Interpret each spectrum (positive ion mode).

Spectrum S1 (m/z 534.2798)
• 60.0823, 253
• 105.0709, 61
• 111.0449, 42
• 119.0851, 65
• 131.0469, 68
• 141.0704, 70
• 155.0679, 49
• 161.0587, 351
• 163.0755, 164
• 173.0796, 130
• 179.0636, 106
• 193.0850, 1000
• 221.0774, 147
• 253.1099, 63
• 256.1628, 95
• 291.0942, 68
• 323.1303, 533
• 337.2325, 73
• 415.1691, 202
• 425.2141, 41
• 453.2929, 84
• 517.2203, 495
Low-mass fragments fit 141.0704 C11H9+, 105.0709 C8H9+. RT 376 s.

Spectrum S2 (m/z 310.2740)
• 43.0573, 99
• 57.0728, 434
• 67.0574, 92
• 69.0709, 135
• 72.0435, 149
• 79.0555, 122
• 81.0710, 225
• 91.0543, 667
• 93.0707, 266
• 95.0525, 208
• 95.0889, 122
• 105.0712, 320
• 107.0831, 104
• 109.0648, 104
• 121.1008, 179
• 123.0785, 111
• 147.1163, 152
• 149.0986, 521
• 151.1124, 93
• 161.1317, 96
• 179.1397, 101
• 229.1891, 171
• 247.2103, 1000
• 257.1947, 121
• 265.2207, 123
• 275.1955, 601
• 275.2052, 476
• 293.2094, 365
Best ion formula, uncertain: C19H36NO2+. Much of the strong signal is not assigned to this ion. RT 377 s.

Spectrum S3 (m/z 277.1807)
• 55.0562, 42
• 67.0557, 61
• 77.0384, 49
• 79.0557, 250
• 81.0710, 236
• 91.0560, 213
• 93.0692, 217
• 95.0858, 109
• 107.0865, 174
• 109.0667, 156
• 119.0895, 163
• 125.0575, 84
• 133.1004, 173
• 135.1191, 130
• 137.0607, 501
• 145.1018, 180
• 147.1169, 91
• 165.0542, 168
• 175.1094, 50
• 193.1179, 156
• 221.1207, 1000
Best ion formula, uncertain: C17H25O3+. RT 378 s.

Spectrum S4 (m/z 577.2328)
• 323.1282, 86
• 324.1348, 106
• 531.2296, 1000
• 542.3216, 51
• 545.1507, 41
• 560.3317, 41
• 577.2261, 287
Formula candidates: C35H33N2O6+ (76% of fragment height). Neutral losses: CH2O2 to 531.2296. RT 382 s.

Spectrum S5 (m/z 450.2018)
• 105.0700, 173 C8H9+
• 107.0499, 232 C7H7O+
• 115.0556, 44 C9H7+
• 119.0864, 110 C9H11+
• 121.0635, 43
• 133.0648, 1000 C9H9O+
• 135.0815, 86 C9H11O+
• 145.0652, 89 C10H9O+
• 147.0813, 539 C10H11O+
• 163.0739, 103
• 165.0929, 65
• 181.0856, 447 C10H13O3+
• 223.1346, 79 C13H19O3+
• 391.2082, 64
• 433.2623, 206
Best ion formula, uncertain: C25H28N3O5+. Estimated probability 0.58. RT 382 s.

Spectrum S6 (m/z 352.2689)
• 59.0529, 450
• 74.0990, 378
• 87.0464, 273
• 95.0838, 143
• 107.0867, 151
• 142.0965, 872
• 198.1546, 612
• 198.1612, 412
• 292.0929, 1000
Best ion formula, uncertain: C17H38NO6+. This spectrum alone may not be enough to confirm it. RT 383 s.

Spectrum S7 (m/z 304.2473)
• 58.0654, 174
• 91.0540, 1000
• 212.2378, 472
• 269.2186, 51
Formula candidates: C16H34NO4+ (81% of fragment height). Under C16H34NO4+: fragments: 212.2378 C14H30N+, 91.0540 C7H7+, 58.0654 C3H8N+. RT 385 s.

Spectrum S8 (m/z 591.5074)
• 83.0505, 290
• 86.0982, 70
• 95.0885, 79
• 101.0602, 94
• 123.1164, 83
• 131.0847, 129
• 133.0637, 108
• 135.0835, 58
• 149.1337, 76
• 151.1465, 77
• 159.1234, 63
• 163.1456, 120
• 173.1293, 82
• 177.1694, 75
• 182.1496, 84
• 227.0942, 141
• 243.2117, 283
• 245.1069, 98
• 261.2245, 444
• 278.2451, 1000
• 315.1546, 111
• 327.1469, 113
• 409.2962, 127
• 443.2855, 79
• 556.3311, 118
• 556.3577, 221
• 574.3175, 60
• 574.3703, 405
Best ion formula, uncertain: C36H67N2O4+. This scan alone may not settle the call. RT 385 s.

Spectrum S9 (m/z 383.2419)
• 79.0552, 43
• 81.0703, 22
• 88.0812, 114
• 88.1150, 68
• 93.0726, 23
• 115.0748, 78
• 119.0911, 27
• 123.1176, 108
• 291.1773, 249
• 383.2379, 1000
Low-mass fragments fit 123.1176 C9H15+, 81.0703 C6H9+, 79.0552 C6H7+. RT 388 s.

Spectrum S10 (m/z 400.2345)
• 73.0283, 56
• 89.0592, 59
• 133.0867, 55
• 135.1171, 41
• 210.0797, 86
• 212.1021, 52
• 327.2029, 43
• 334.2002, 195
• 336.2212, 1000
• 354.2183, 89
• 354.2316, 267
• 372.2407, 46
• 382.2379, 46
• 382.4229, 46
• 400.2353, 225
Neutral losses: CH2O2 to 354.2316, CH2O2 + H2O to 336.2212. Low-mass fragments fit 89.0592 C4H9O2+, 73.0283 C3H5O2+. RT 391 s.

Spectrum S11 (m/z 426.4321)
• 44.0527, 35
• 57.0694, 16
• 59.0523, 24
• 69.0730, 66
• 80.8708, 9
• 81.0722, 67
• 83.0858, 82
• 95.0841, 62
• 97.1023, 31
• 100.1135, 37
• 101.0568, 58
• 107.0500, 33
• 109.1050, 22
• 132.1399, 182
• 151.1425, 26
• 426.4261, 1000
Low-mass fragments fit 132.1399 C7H18NO+, 107.0500 C7H7O+, 100.1135 C6H14N+, 97.1023 C7H13+, 83.0858 C6H11+, 57.0694 C4H9+. RT 391 s.

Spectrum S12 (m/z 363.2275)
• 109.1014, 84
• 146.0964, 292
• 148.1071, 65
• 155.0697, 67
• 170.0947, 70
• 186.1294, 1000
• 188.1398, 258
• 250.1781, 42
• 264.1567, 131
Low-mass fragments fit 148.1071 C5H14N3O2+, 146.0964 C10H12N+, 109.1014 C8H13+. RT 393 s.

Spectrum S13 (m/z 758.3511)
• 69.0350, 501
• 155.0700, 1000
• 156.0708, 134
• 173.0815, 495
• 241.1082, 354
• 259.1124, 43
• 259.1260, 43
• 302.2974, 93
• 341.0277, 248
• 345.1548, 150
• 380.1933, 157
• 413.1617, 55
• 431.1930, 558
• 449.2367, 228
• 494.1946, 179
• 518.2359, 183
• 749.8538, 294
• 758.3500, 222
Formula candidates: C43H52NO11+ (86% of fragment height). Low-mass fragments fit 69.0350 C4H5O+. RT 395 s.

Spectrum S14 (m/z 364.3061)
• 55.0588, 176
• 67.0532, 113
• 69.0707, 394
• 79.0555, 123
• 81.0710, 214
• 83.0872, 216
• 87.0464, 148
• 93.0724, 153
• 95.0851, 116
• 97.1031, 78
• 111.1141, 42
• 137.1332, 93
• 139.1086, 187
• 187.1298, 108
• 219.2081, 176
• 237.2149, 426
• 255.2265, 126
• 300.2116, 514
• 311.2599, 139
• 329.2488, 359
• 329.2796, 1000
Best ion formula, uncertain: C19H42NO5+. This scan alone may not settle the call. Much of the strong signal is not assigned to this ion. RT 397 s.

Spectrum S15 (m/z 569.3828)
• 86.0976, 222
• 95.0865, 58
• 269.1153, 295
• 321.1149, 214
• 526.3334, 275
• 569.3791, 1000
Low-mass fragments fit 95.0865 C7H11+, 86.0976 C5H12N+. RT 397 s.

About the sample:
Source given for the study: unidentified soil organisms
Instrument: TripleTOF 5600
Material: soil
Method: positive mode, TripleTOF 5600
Title: Nitrogen deposition soil samples
